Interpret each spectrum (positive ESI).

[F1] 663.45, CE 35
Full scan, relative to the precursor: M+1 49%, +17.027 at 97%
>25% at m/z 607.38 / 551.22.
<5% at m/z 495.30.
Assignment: Best ion formula, uncertain: C42H64O4P+. The call may need more than this one scan. Retention time: 5764 s.

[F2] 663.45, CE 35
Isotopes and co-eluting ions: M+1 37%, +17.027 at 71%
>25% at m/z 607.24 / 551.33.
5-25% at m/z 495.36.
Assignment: Best ion formula, uncertain: C42H64O4P+. The call may need more than this one scan. Retention time: 5825 s.

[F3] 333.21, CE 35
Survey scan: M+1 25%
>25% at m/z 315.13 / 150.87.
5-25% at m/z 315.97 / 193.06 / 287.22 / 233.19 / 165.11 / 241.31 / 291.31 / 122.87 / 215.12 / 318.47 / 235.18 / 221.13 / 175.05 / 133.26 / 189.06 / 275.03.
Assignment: Best ion formula, uncertain: C20H29O4+. The call may need more than this one scan. Retention time: 5833 s.

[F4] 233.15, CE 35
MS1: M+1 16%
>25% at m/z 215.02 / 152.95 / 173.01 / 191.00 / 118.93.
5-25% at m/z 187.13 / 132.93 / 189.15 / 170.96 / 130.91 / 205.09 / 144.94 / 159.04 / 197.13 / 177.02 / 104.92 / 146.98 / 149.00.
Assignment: Best ion formula, uncertain: C15H21O2+. The call may need more than this one scan. Retention time: 5833 s.

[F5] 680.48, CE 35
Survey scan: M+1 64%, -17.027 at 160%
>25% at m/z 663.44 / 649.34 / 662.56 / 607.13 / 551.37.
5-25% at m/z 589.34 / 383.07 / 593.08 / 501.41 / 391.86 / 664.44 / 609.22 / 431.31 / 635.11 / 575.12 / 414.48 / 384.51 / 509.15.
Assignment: Best ion formula, uncertain: C42H67NO4P+. The call may need more than this one scan. Retention time: 5845 s.

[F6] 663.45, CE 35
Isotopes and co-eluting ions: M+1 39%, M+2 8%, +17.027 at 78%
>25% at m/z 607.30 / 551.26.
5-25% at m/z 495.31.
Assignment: Best ion formula, uncertain: C42H64O4P+. The call may need more than this one scan. Retention time: 5854 s.

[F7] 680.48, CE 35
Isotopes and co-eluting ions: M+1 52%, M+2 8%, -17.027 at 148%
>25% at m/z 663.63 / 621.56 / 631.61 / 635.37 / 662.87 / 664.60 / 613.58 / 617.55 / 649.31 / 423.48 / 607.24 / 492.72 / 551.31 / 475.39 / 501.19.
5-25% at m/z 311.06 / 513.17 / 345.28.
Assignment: Best ion formula, uncertain: C42H67NO4P+. The call may need more than this one scan. Retention time: 5901 s.

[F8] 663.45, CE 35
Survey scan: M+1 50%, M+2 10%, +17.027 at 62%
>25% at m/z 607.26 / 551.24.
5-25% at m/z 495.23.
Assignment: Best ion formula, uncertain: C42H64O4P+. The call may need more than this one scan. Retention time: 5909 s.

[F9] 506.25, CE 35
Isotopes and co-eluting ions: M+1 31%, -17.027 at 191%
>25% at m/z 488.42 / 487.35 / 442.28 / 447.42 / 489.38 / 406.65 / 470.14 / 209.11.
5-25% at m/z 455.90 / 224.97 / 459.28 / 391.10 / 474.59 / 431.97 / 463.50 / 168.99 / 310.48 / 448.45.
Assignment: Best ion formula, uncertain: C30H36NO6+. The call may need more than this one scan. Retention time: 5914 s.

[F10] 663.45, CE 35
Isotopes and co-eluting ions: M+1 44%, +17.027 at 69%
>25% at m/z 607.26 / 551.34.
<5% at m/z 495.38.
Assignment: Best ion formula, uncertain: C42H64O4P+. The call may need more than this one scan. Retention time: 5973 s.

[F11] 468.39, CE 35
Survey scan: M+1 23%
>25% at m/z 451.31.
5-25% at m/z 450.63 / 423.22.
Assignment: Best ion formula, uncertain: C24H54NO7+. The call may need more than this one scan. Retention time: 6019 s.

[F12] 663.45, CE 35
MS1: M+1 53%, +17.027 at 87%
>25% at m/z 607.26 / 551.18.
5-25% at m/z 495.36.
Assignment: Best ion formula, uncertain: C42H64O4P+. The call may need more than this one scan. Retention time: 6022 s.

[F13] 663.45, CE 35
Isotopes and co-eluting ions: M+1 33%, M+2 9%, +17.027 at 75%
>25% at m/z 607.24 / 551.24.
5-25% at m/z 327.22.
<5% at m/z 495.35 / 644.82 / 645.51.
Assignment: Best ion formula, uncertain: C42H64O4P+. The call may need more than this one scan. Retention time: 6050 s.

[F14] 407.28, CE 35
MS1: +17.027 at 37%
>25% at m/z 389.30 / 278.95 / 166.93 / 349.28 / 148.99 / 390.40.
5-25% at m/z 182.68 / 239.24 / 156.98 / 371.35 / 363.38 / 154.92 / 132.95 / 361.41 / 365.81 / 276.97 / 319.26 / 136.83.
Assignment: Best ion formula, uncertain: C24H39O5+. The call may need more than this one scan. Retention time: 6051 s.

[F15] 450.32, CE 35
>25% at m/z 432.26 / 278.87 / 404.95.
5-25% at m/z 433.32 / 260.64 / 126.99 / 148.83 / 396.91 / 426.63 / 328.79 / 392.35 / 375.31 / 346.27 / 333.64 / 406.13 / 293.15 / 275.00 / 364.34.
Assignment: Best ion formula, uncertain: C26H44NO5+. The call may need more than this one scan. Retention time: 6085 s.

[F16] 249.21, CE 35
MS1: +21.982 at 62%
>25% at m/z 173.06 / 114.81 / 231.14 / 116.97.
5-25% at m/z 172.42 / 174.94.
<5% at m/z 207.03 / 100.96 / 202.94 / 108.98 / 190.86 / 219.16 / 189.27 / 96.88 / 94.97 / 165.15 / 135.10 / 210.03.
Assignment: Best ion formula, uncertain: C13H29O4+. The call may need more than this one scan. Retention time: 6225 s.

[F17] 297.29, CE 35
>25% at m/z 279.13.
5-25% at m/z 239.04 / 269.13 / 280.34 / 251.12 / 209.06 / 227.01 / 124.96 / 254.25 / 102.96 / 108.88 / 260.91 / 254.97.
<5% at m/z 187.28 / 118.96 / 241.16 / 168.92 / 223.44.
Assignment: Best ion formula, uncertain: C18H37N2O+. The call may need more than this one scan. Retention time: 6272 s.

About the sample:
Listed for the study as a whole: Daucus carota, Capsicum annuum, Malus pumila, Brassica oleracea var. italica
Mass spectrometer: LTQ-FT (Thermo Fisher Scientific)
This injection: tissue: root; organism: Daucus carota; isolate: KDRI2022_SE62_KP003
Study: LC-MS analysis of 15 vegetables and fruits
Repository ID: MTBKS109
